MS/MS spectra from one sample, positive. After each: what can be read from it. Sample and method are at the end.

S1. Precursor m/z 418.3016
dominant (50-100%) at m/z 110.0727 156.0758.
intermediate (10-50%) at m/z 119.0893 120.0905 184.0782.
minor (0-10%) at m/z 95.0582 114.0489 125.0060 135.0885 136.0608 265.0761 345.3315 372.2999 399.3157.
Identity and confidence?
No confident formula. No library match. RT = 5.4 min

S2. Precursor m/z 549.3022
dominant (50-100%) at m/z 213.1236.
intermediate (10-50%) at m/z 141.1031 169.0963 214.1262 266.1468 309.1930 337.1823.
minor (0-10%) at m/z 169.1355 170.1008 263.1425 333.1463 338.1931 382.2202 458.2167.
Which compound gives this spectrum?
Best ion formula, uncertain: C26H41N6O7+. Confidence 0.52. RT = 2.4 min.
Structure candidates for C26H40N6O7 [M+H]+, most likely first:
CC(N)C(=O)N1CCCC1C(=O)N1CCCC1C(=O)NC(C)C(=O)N1CCCC1C(=O)N1CCCC1C(=O)O 0.21
not listed 0.79
Peak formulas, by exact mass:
m/z 141.1031 C7H13N2O+
m/z 169.1355 C9H17N2O+
m/z 213.1236 C10H17N2O3+
m/z 266.1468 C8H20N5O5+
m/z 333.1463 C17H21N2O5+
m/z 382.2202 C20H32NO6+

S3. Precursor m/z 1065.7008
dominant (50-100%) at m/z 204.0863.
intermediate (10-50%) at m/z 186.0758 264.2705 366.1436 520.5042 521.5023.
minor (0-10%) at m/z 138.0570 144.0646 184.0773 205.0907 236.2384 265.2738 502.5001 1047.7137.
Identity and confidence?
Tentatively CCCCCCCCCCCCCC=CC(O)C(COC1OC(CO)C(OC2OC(CO)C(O)C(OC3OC(CO)C(O)C(O)C3NC(C)=O)C2O)C(O)C1O)NC(=O)CCCCCCCCCCCCCCC or a related isomer (C54H100N2O18, [M+H]+). This scan alone may not settle the call. Confidence 0.52. RT = 8.1 min.
Structure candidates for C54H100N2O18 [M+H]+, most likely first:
CCCCCCCCCCCCCC=CC(O)C(COC1OC(CO)C(OC2OC(CO)C(O)C(OC3OC(CO)C(O)C(O)C3NC(C)=O)C2O)C(O)C1O)NC(=O)CCCCCCCCCCCCCCC 0.16
GA2 d18:1/16:0, CCCCCCCCCCCCCC=CC(O)C(COC1OC(CO)C(OC2OC(CO)C(OC3OC(CO)C(O)C(O)C3NC(C)=O)C(O)C2O)C(O)C1O)NC(=O)CCCCCCCCCCCCCCC 0.15
not listed 0.69
Peak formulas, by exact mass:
m/z 144.0646 C6H10NO3+
m/z 184.0773 C12H10NO+
m/z 186.0758 C8H12NO4+
m/z 204.0863 C8H14NO5+
m/z 236.2384 C16H30N+
m/z 264.2705 C18H34N+
m/z 502.5001 C34H64NO+

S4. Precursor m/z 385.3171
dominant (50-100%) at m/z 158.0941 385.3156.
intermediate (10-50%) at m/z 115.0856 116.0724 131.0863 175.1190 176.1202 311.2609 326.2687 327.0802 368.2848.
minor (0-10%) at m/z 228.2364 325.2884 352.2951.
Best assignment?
Tentatively C14:0 N-Acyl Arginine, CCCCCCCCCCCCCC(=O)NC(CCCN=C(N)N)C(=O)O or a related isomer (C20H40N4O3, [M+H]+). Confidence 0.58. RT = 5.1 min.
Structure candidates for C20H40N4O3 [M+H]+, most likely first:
C14:0 N-Acyl Arginine, CCCCCCCCCCCCCC(=O)NC(CCCN=C(N)N)C(=O)O 0.58
not listed 0.42
Peak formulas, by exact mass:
m/z 115.0856 C5H11N2O+
m/z 116.0724 C5H10NO2+
m/z 131.0863 C10H11+
m/z 175.1190 C6H15N4O2+
m/z 325.2884 C19H37N2O2+ (loss of CH4N2O)
m/z 326.2687 C19H36NO3+ (loss of CH5N3)
m/z 385.3156 C20H41N4O3+ precursor

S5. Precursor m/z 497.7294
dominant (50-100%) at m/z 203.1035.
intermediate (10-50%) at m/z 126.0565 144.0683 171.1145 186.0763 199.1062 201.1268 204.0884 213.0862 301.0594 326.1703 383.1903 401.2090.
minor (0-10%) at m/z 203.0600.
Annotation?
Small ions: 126.0565 C6H8NO2+. No confident formula. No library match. RT = 2.6 min

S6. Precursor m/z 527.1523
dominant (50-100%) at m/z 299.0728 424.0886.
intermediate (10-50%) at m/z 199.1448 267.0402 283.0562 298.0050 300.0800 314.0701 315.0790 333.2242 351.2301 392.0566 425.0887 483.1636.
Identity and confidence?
Precursor loses CO2 to 483.1636. No confident formula. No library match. RT = 3.7 min

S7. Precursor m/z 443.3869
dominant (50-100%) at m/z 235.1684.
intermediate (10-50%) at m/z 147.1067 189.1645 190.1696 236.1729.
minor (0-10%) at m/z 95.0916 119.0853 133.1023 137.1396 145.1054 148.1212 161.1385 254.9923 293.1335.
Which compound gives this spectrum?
Ranked ion formulas (unconfirmed): C30H51O2+ 0.70; C25H51N2O4+ 0.09. Assuming C30H51O2+: main product ions: 235.1684 C15H23O2+, 189.1645 C14H21+, 133.1023 C10H13+, 119.0853 C9H11+. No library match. RT = 8.5 min

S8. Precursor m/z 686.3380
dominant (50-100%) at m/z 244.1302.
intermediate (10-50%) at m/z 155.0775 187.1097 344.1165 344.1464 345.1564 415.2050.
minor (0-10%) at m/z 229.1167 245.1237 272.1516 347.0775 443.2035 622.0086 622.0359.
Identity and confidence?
No confident formula. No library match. RT = 2.7 min

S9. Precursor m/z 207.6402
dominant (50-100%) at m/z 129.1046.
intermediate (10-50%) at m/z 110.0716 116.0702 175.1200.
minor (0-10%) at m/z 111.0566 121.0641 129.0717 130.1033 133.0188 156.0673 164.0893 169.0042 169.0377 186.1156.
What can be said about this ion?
No confident formula. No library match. RT = 3.2 min

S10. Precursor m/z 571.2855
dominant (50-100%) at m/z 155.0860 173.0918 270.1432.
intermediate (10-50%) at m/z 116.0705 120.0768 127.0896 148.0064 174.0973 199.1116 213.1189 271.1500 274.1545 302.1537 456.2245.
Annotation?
Small ions: 155.0860 C12H11+, 116.0705 C5H10NO2+. No confident formula. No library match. RT = 3.0 min

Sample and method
Source given for the study: animalia
Acquired on: maXis
Preparation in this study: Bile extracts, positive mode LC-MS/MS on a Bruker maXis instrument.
Method: positive mode LC-MS/MS, maXis
Material: bile
Project: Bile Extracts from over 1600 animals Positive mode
